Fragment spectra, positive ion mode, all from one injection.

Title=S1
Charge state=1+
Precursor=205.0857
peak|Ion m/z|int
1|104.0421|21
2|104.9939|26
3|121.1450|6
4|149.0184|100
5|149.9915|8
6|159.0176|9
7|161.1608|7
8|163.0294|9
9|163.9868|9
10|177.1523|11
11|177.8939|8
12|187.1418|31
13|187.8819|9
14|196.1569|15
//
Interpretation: Tentative composition C12H13O3+. A better scan would help confirm this. Much of the strong signal is not assigned to this ion. Eluted at 30.0 min.

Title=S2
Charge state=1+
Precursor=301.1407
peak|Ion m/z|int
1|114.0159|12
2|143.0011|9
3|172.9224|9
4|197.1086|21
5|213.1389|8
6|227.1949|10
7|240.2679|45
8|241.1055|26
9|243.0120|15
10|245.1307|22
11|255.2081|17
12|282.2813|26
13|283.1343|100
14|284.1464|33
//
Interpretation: Tentative composition C16H22NaO4+. A better scan would help confirm this. Much of the strong signal is not assigned to this ion. Eluted at 29.2 min.

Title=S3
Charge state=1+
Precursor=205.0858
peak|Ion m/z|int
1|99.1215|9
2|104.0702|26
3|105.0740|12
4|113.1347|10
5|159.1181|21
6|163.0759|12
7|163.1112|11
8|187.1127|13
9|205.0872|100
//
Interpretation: Tentative composition C12H13O3+. A better scan would help confirm this. Eluted at 29.4 min.

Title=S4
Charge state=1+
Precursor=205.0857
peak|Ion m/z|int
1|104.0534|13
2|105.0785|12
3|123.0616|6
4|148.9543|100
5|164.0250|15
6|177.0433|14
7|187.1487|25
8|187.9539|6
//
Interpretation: Tentative composition C12H13O3+. A better scan would help confirm this. Much of the strong signal is not assigned to this ion. Eluted at 29.6 min.

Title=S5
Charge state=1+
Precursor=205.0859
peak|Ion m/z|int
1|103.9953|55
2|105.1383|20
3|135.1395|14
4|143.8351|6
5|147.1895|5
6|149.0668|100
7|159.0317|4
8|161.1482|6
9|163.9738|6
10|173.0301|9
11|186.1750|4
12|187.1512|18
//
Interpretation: Tentative composition C12H13O3+. A better scan would help confirm this. Much of the strong signal is not assigned to this ion. Eluted at 29.3 min.

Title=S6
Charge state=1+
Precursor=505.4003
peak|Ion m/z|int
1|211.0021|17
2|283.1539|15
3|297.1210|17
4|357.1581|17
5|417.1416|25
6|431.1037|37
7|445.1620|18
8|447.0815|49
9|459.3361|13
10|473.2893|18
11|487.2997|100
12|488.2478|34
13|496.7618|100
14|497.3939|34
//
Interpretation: Tentative composition C30H53N2O4+. A better scan would help confirm this. Much of the strong signal is not assigned to this ion. Eluted at 30.2 min.

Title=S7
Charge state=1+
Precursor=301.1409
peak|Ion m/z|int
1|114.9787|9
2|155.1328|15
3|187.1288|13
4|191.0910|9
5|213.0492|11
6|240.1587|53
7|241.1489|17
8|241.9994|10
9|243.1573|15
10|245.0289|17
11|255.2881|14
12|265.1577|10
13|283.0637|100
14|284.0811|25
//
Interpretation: Tentative composition C16H22NaO4+. A better scan would help confirm this. Much of the strong signal is not assigned to this ion. Eluted at 30.2 min.

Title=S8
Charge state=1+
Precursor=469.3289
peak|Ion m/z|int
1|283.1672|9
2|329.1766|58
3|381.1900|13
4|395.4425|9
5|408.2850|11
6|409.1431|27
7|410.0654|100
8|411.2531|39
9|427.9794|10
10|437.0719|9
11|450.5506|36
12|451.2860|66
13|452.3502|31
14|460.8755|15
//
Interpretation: Tentative composition C28H46NaO4+. This ion alone may not settle the call. Eluted at 30.2 min.

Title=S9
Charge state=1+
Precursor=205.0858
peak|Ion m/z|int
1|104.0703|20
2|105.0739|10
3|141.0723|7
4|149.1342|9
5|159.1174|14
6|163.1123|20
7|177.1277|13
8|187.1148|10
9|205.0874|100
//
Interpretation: The ion is C12H13O3+. A better scan would help confirm this. Eluted at 29.8 min.

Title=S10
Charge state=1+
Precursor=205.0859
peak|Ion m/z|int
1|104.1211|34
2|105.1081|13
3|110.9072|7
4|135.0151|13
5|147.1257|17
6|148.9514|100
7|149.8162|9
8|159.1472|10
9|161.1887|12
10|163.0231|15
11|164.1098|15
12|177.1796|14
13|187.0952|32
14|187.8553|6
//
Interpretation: Tentative composition C12H13O3+. A better scan would help confirm this. Much of the strong signal is not assigned to this ion. Eluted at 29.1 min.

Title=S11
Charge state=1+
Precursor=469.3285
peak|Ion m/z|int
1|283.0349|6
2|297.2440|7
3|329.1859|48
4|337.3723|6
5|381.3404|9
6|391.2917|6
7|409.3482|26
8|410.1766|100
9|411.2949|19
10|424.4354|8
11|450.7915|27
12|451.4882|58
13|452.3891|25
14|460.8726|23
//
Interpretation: Tentative composition C28H46NaO4+. This ion alone may not settle the call. Much of the strong signal is not assigned to this ion. Eluted at 29.7 min.

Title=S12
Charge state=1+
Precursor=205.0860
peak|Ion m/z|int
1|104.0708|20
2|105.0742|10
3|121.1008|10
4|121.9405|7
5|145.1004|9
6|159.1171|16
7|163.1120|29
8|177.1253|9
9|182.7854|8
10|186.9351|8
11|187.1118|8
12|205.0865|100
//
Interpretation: Tentative composition C12H13O3+. A better scan would help confirm this. Eluted at 30.2 min.

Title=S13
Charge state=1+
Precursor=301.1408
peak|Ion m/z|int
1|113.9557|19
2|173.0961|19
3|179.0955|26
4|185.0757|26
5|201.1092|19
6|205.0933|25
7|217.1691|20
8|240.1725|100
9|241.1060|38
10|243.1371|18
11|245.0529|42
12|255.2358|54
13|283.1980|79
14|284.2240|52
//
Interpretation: Tentative composition C16H22NaO4+. A better scan would help confirm this. Much of the strong signal is not assigned to this ion. Eluted at 29.5 min.

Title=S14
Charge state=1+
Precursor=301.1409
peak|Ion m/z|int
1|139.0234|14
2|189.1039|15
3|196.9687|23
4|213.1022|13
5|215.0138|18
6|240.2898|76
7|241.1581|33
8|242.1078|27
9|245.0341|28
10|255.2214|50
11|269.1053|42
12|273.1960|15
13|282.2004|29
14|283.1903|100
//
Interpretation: Tentative composition C16H22NaO4+. A better scan would help confirm this. Much of the strong signal is not assigned to this ion. Eluted at 30.1 min.

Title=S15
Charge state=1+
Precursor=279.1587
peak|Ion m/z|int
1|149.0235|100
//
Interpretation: Ion C16H23O4+, likely [M+H]+ of C16H22O4; structure open. Likely class: Benzene and substituted derivatives. A better scan would help confirm this. Eluted at 29.8 min.
Peaks:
149.0235: C8H5O3+
Structure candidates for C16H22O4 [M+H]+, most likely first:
Dibutyl phthalate, CCCCOC(=O)c1ccccc1C(=O)OCCCC 0.25
Diisobutyl phthalate, CC(C)COC(=O)c1ccccc1C(=O)OCC(C)C 0.05
Octyl hydrogen phthalate, CCCCCCCCOC(=O)c1ccccc1C(=O)O 0.05
none of these 0.65

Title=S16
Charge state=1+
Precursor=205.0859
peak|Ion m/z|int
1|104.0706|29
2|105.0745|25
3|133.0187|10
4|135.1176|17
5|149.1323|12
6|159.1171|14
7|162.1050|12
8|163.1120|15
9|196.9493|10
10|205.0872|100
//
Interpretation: The ion is C12H13O3+. A better scan would help confirm this. Eluted at 29.1 min.

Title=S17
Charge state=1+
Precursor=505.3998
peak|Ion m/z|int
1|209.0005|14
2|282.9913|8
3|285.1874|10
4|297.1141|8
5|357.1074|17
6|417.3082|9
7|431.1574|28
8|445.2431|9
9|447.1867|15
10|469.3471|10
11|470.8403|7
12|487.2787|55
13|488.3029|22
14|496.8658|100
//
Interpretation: Tentative composition C30H53N2O4+. A better scan would help confirm this. Much of the strong signal is not assigned to this ion. Eluted at 30.0 min.

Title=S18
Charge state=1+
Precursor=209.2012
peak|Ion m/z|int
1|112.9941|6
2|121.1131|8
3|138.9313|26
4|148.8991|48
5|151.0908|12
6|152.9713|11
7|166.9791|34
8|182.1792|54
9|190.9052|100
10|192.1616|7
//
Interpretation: Tentative composition C13H25N2+. A better scan would help confirm this. Much of the strong signal is not assigned to this ion. Eluted at 29.4 min.

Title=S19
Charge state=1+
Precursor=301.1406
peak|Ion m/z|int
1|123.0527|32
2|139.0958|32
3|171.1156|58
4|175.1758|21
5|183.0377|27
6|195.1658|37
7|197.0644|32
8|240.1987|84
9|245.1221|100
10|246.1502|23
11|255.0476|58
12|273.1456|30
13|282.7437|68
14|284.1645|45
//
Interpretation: Tentative composition C16H22NaO4+. A better scan would help confirm this. Much of the strong signal is not assigned to this ion. Eluted at 29.9 min.

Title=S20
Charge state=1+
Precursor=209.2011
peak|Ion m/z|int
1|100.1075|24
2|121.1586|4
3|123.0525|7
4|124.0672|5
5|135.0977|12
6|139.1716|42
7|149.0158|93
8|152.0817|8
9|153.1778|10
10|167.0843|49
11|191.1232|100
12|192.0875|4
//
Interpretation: The ion is C13H25N2+. A better scan would help confirm this. Much of the strong signal is not assigned to this ion. Eluted at 29.7 min.

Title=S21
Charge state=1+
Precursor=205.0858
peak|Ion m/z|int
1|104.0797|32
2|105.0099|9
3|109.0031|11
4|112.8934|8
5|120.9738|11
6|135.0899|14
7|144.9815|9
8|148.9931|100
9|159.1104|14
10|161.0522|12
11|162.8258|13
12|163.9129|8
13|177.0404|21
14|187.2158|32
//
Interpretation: The ion is C12H13O3+. A better scan would help confirm this. Much of the strong signal is not assigned to this ion. Eluted at 28.9 min.

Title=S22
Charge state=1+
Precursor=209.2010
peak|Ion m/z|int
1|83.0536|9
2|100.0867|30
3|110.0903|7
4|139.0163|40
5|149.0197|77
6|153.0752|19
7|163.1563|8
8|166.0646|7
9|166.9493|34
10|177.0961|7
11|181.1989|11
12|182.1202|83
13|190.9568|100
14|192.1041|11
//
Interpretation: Not annotated. Eluted at 28.9 min.

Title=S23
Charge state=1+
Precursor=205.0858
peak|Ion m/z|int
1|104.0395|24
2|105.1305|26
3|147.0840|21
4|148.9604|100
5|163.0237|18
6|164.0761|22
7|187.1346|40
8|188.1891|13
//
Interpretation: The ion is C12H13O3+. A better scan would help confirm this. Much of the strong signal is not assigned to this ion. Eluted at 29.8 min.

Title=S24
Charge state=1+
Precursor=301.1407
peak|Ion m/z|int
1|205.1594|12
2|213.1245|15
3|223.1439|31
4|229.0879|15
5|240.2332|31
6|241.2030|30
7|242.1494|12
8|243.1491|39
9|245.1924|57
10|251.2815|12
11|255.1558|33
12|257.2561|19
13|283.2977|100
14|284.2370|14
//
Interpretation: Tentative composition C16H22NaO4+. A better scan would help confirm this. Much of the strong signal is not assigned to this ion. Eluted at 29.0 min.

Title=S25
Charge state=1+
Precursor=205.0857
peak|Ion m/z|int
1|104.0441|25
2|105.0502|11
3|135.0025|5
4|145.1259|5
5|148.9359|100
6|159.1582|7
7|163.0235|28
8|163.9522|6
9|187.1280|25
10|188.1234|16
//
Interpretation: Tentative composition C12H13O3+. A better scan would help confirm this. Much of the strong signal is not assigned to this ion. Eluted at 30.4 min.

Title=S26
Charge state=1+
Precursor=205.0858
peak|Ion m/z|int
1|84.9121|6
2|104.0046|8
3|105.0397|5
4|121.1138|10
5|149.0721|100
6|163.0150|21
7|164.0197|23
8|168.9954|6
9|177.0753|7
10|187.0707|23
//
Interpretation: Tentative composition C12H13O3+. A better scan would help confirm this. Much of the strong signal is not assigned to this ion. Eluted at 29.5 min.

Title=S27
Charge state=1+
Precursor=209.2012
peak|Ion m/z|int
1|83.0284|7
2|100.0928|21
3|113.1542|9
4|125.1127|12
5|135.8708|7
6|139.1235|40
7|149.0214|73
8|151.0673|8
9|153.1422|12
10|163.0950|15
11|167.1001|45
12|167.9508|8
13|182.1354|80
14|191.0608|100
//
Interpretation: Tentative composition C13H25N2+. This spectrum alone may not be enough to confirm it. Much of the strong signal is not assigned to this ion. Eluted at 30.5 min.

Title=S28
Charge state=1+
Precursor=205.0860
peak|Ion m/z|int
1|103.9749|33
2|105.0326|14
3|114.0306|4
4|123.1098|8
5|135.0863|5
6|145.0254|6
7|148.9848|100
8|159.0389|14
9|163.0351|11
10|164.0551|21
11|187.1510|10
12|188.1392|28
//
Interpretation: Tentative composition C12H13O3+. A better scan would help confirm this. Much of the strong signal is not assigned to this ion. Eluted at 30.2 min.

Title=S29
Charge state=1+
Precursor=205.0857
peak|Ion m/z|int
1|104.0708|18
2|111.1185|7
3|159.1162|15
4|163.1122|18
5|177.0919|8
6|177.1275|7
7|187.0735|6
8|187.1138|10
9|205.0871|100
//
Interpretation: Tentative composition C12H13O3+. A better scan would help confirm this. Eluted at 29.6 min.

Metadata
Acquired on: LTQ Velos ETD
Study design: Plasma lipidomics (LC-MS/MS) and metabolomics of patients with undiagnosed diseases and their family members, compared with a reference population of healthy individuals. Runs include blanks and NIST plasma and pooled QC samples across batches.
Run type: blank
Method: LC-MS/MS lipidomics, positive mode
Data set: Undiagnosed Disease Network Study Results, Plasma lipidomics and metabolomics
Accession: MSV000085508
